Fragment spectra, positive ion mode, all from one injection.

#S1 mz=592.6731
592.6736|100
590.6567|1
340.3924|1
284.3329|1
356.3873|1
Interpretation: Composition C41H86N+; not identified further. A better scan would help confirm this. RT 693 s.

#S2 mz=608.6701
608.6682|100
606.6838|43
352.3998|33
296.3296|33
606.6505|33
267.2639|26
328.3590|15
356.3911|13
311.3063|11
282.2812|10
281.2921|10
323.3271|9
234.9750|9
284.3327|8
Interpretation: Best ion formula, uncertain: C41H86NO+. RT 726 s.

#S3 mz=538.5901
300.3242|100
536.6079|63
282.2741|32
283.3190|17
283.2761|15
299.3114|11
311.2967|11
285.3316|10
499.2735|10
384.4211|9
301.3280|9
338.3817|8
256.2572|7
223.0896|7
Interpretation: Best ion formula, uncertain: C36H76NO+. A better scan would help confirm this. Much of the strong signal is not assigned to this ion. RT 689 s.

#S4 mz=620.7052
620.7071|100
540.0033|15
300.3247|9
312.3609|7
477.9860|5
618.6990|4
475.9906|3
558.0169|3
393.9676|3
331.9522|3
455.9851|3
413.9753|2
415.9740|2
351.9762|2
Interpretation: Reads as inorganic or metal-containing ion. A better scan would help confirm this. Estimated probability 0.78. RT 715 s.

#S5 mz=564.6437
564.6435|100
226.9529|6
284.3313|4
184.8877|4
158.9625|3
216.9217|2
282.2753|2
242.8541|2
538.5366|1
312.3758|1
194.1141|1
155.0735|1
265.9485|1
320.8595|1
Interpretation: Best ion formula, uncertain: C39H82N+. RT 736 s.

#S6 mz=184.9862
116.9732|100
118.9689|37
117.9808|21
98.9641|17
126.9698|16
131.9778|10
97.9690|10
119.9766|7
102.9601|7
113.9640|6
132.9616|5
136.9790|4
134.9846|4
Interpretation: Reads as inorganic or metal-containing ion. Estimated probability 0.80. RT 745 s.

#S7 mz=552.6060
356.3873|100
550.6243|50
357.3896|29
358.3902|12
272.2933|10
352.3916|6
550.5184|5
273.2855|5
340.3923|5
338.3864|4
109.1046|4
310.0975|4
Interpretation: Composition C37H78NO+; not identified further. A better scan would help confirm this. RT 695 s.

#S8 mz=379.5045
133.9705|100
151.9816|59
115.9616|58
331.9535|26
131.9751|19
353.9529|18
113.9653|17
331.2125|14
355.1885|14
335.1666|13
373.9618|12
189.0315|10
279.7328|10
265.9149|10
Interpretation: Reads as inorganic or metal-containing ion. A better scan would help confirm this. Estimated probability 0.73. RT 754 s.

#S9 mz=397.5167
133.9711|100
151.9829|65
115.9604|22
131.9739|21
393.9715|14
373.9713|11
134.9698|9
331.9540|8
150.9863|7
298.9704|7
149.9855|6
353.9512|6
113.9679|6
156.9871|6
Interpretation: Reads as inorganic or metal-containing ion. Estimated probability 0.80. RT 772 s.

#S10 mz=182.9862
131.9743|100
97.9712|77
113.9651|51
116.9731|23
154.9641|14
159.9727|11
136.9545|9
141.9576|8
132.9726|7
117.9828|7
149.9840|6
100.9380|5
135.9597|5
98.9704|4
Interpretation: Reads as inorganic or metal-containing ion. Estimated probability 0.80. RT 758 s.

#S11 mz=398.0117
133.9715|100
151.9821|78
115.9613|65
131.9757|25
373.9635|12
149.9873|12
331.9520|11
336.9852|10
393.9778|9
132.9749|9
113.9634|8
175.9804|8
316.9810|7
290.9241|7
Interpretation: Reads as inorganic or metal-containing ion. Estimated probability 0.80. RT 771 s.

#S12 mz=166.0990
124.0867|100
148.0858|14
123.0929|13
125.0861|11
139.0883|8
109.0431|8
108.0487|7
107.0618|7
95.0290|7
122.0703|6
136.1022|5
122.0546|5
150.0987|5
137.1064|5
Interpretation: Losses from the precursor: HNCO to 123.0929. Fragments with one fitting formula: 124.0867 C6H10N3+, 123.0929 C7H11N2+. RT 731 s.

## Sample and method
MS platform: maXis
Sample: method: C18 reversed phase, ESI positive, maXis Q-TOF; run type: blank
Study: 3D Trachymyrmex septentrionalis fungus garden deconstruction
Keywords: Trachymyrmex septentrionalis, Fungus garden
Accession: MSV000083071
